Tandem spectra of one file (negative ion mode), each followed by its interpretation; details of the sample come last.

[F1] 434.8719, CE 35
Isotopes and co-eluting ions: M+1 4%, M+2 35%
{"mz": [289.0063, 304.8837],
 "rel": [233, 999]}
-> Likely inorganic or metal-containing ion. Eluted at 10.2 min.

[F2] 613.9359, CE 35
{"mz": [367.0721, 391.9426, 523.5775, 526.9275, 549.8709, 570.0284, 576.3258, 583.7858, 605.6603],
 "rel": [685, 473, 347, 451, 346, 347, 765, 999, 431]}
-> Likely inorganic or metal-containing ion. The spectrum may be mixed. Eluted at 8.7 min.

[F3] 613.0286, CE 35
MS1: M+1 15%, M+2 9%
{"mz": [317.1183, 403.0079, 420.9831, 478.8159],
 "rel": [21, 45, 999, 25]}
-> Likely inorganic or metal-containing ion. Eluted at 15.9 min.

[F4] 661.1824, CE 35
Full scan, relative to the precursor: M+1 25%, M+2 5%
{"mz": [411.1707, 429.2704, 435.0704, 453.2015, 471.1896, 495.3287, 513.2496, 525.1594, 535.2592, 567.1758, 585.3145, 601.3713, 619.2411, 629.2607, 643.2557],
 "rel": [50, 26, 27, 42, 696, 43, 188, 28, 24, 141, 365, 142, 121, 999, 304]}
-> Tentative composition C24H37O21-. Some main peaks are unassigned, so the spectrum may be mixed. Eluted at 15.5 min.

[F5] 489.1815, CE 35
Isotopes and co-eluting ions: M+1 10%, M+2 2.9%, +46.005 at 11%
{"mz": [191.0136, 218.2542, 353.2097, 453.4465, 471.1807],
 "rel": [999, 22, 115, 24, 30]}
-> Tentative formulas, best first: C19H29N4O11- (score 0.09, explains 66%); C23H29N4O6S- (score 0.08, explains 66%). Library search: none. Eluted at 13.8 min.

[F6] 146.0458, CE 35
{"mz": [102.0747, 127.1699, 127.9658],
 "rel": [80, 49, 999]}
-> Tentative composition C5H8NO4-. Some main peaks are unassigned, so the spectrum may be mixed. Eluted at 12.0 min.

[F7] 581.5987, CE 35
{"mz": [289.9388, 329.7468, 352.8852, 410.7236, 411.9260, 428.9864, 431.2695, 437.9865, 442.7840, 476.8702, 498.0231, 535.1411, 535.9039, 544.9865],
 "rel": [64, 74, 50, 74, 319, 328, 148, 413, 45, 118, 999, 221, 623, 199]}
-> Likely inorganic or metal-containing ion. The spectrum may be mixed. Eluted at 11.6 min.

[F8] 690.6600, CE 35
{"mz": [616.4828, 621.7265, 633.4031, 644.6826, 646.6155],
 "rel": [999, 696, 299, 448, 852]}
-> Likely inorganic or metal-containing ion. The spectrum may be mixed. Eluted at 9.1 min.

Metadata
Listed for the study as a whole: Petroselinum crispum, blank sample
Acquired on: LTQ-FT (Thermo Fisher Scientific)
This injection: organism: Petroselinum crispum; cultivar: Paramount; tissue: shoot; treatment: greenhouse grown
Dataset: LC-MS analysis of parsley
